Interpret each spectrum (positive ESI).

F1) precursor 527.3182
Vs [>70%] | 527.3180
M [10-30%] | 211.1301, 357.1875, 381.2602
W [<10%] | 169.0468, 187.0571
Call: Losses from the precursor: C6H10O4 to 381.2602. Assigned ions: 211.1301 C10H20NaO3+, 187.0571 C6H12NaO5+, 169.0468 C6H10NaO4+. Composition C26H48NaO9+; not identified further. Observed at 5.2 min.

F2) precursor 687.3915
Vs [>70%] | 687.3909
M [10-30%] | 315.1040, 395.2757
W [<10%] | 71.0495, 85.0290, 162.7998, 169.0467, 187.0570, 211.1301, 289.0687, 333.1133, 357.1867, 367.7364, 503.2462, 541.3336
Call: Losses from the precursor: C6H10O4 to 541.3336. Ion C33H60NaO13+, likely [M+Na]+ of C33H60O13; structure open. Observed at 5.2 min.

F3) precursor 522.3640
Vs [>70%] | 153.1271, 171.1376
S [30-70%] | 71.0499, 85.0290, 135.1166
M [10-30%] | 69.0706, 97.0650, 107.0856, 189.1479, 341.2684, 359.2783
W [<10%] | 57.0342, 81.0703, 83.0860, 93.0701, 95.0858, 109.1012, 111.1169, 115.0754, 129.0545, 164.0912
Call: [M+NH4]+ of C26H48O9; probably Rha-C10-C10, CCCCCCCC(CC(=O)O)OC(=O)CC(CCCCCCC)OC1OC(C)C(O)C(O)C1O or a near isomer. (p = 0.75). Observed at 5.2 min.
Ranked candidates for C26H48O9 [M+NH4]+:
- 0.75 Rha-C10-C10, CCCCCCCC(CC(=O)O)OC(=O)CC(CCCCCCC)OC1OC(C)C(O)C(O)C1O
- 0.25 none of these

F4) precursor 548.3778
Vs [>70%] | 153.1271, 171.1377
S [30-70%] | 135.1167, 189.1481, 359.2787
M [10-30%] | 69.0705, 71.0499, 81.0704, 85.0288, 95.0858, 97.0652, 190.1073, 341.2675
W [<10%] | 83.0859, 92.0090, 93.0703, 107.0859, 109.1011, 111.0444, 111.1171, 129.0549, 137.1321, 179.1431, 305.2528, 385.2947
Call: Ion formula probably C28H54NO9+. (p = 0.77). Observed at 5.2 min.

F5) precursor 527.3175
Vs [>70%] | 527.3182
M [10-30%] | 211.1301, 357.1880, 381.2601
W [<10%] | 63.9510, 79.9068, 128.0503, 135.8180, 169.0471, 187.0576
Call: Losses from the precursor: C6H10O4 to 381.2601. Composition C26H48NaO9+; not identified further. Likely class: Fatty Acyls. (p = 1.00). Observed at 5.2 min.

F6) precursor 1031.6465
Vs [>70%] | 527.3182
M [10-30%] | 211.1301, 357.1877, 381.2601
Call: Composition C52H96NaO18+; not identified further. Much of the strong signal is not assigned to this ion. Observed at 5.2 min.

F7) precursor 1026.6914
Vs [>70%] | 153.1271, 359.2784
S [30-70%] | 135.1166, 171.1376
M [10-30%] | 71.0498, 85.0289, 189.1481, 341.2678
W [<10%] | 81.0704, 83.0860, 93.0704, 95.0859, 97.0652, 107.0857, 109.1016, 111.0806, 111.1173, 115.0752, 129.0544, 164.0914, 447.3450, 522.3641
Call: Composition C52H100NO18+; not identified further. Likely class: Fatty Acyls. Another ion of the same compound would help confirm this. (p = 0.96). Observed at 5.2 min.

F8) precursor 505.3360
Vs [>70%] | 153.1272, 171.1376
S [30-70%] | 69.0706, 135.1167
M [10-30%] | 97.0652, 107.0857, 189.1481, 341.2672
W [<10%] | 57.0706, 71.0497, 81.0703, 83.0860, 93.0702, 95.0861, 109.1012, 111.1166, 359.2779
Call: Assigned ions: 171.1376 C10H19O2+, 153.1272 C10H17O+, 135.1167 C10H15+, 69.0706 C5H9+. [M+H]+ of C26H48O9; probably Rha-C10-C10, CCCCCCCC(CC(=O)O)OC(=O)CC(CCCCCCC)OC1OC(C)C(O)C(O)C1O or a near isomer. (p = 0.76). Observed at 5.2 min.
Ranked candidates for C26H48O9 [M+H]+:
- 0.76 Rha-C10-C10, CCCCCCCC(CC(=O)O)OC(=O)CC(CCCCCCC)OC1OC(C)C(O)C(O)C1O
- 0.24 none of these

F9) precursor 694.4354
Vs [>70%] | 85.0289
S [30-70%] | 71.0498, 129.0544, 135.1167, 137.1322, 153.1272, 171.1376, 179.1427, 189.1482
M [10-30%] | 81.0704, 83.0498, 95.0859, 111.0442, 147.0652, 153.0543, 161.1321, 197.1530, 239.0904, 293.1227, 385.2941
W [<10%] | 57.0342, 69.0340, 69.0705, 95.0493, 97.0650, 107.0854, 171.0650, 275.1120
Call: Main product ions: 85.0289 C4H5O2+, 71.0498 C4H7O+. [M+NH4]+ of C34H60O13; a weak lead is CCCCCCC=CCC(CC(=O)O)OC(=O)CC(CCCCCCC)OC1OC(C)C(O)C(O)C1OC1OC(C)C(O)C(O)C1O or something close to it. Likely class: Fatty Acyls. (p = 0.52). Observed at 5.2 min.
Ranked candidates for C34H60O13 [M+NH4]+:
- 0.17 CCCCCCC=CCC(CC(=O)O)OC(=O)CC(CCCCCCC)OC1OC(C)C(O)C(O)C1OC1OC(C)C(O)C(O)C1O
- 0.03 CCCCCC=CCCC(CC(=O)OC(CCCCCCC)CC(=O)O)OC1OC(C)C(O)C(O)C1OC1OC(C)C(O)C(O)C1O
- 0.80 none of these

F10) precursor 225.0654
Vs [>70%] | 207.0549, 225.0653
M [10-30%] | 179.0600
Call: Losses from the precursor: H2O to 207.0549, CH2O2 to 179.0600. [M+H]+ of C13H8N2O2, probably phenazine-1-carboxylic acid, O=C(O)c1cccc2nc3ccccc3nc12. Likely class: Diazanaphthalenes. (p = 0.90). Observed at 5.2 min.
Ranked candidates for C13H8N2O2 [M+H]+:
- 0.90 phenazine-1-carboxylic acid, O=C(O)c1cccc2nc3ccccc3nc12
- 0.10 none of these

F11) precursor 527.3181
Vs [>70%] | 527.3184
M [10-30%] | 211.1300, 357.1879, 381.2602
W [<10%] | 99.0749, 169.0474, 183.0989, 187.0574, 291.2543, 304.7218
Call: Losses from the precursor: C6H10O4 to 381.2602. Composition C26H48NaO9+; not identified further. Likely class: Fatty Acyls. (p = 1.00). Observed at 5.2 min.

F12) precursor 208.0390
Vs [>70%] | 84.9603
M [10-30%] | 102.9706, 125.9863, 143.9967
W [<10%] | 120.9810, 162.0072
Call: Likely calcium adduct ion: CaC7H10N3O2+. (p = 0.80). Observed at 5.3 min.

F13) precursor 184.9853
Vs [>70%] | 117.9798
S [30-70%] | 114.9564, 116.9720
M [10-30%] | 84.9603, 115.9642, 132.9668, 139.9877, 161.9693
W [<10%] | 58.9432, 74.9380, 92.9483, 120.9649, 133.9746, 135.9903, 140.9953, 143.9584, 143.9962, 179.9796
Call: Reads as inorganic or metal-containing ion. (p = 0.80). Observed at 5.3 min.

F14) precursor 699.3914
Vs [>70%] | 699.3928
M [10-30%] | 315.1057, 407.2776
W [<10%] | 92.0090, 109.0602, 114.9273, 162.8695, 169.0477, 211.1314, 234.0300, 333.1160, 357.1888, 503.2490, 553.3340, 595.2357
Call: Losses from the precursor: C6H10O4 to 553.3340. Ion C34H60NaO13+, likely [M+Na]+ of C34H60O13; structure open. Likely class: Fatty Acyls. (p = 0.96). Observed at 5.3 min.
Ranked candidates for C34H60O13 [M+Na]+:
- 0.12 CCCCCCCC=CC(CC(=O)O)OC(=O)CC(CCCCCCC)OC1OC(C)C(O)C(O)C1OC1OC(C)C(O)C(O)C1O (in silico)
- 0.88 none of these

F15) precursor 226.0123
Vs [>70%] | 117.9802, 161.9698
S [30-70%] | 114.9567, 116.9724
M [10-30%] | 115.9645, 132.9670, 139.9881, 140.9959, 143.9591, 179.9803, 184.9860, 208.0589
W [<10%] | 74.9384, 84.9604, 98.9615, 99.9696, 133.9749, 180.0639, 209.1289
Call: Reads as inorganic or metal-containing ion. (p = 0.80). Observed at 5.3 min.

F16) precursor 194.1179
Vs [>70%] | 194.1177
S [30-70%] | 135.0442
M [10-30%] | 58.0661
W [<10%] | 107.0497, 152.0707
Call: Losses from the precursor: C3H9N to 135.0442. Main product ions: 152.0707 C8H10NO2+, 135.0442 C8H7O2+, 107.0497 C7H7O+, 58.0661 C3H8N+. [M]+ of C11H16NO2; best candidate, uncertain: (4-carboxyphenyl)methyl-trimethylazanium, C[N+](C)(C)Cc1ccc(C(=O)O)cc1. (p = 0.58). Observed at 5.3 min.
Ranked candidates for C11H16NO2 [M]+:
- 0.58 (4-carboxyphenyl)methyl-trimethylazanium, C[N+](C)(C)Cc1ccc(C(=O)O)cc1
- 0.06 (3-carboxyphenyl)methyl-trimethylazanium, C[N+](C)(C)Cc1cccc(C(=O)O)c1
- 0.36 none of these

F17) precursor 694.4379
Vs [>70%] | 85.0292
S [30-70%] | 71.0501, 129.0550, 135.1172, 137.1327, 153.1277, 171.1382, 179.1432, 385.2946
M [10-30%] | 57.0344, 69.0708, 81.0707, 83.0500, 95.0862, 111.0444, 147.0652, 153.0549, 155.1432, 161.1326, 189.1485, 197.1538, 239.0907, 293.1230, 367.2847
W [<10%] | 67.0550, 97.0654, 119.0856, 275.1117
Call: [M+NH4]+ of C34H60O13; a weak lead is CCCCCCC=CCC(CC(=O)O)OC(=O)CC(CCCCCCC)OC1OC(C)C(O)C(O)C1OC1OC(C)C(O)C(O)C1O or something close to it. Likely class: Fatty Acyls. (p = 0.52). Observed at 5.3 min.
Ranked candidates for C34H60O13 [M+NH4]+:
- 0.17 CCCCCCC=CCC(CC(=O)O)OC(=O)CC(CCCCCCC)OC1OC(C)C(O)C(O)C1OC1OC(C)C(O)C(O)C1O
- 0.03 CCCCCC=CCCC(CC(=O)OC(CCCCCCC)CC(=O)O)OC1OC(C)C(O)C(O)C1OC1OC(C)C(O)C(O)C1O
- 0.80 none of these

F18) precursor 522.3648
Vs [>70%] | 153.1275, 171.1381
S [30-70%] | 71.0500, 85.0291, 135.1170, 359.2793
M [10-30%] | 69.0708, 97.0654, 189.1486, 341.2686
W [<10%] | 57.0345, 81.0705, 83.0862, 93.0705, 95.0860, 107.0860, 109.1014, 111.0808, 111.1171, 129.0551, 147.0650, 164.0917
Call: [M+NH4]+ of C26H48O9; probably Rha-C10-C10, CCCCCCCC(CC(=O)O)OC(=O)CC(CCCCCCC)OC1OC(C)C(O)C(O)C1O or a near isomer. Likely class: Fatty Acyls. (p = 0.75). Observed at 5.3 min.
Ranked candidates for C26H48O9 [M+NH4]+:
- 0.75 Rha-C10-C10, CCCCCCCC(CC(=O)O)OC(=O)CC(CCCCCCC)OC1OC(C)C(O)C(O)C1O
- 0.25 none of these

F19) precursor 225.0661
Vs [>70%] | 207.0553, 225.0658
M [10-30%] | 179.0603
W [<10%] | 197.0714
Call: Losses from the precursor: H2O to 207.0553, CH2O2 to 179.0603. [M+H]+ of C13H8N2O2, probably phenazine-1-carboxylic acid, O=C(O)c1cccc2nc3ccccc3nc12. Likely class: Diazanaphthalenes. (p = 0.90). Observed at 5.3 min.
Ranked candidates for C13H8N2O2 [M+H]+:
- 0.90 phenazine-1-carboxylic acid, O=C(O)c1cccc2nc3ccccc3nc12
- 0.10 none of these

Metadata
Sample origin: Pseudomonas aeruginosa
Mass spectrometer: Q Exactive Focus
Preparation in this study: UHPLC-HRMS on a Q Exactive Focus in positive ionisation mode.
Sample: genotype: M1 mutant; method: UHPLC-HRMS Q Exactive Focus positive mode; strain: PA14
Project: PA M1 PA14 dataset workshop material
Keywords: workshop, pseudomonas aeruginosa
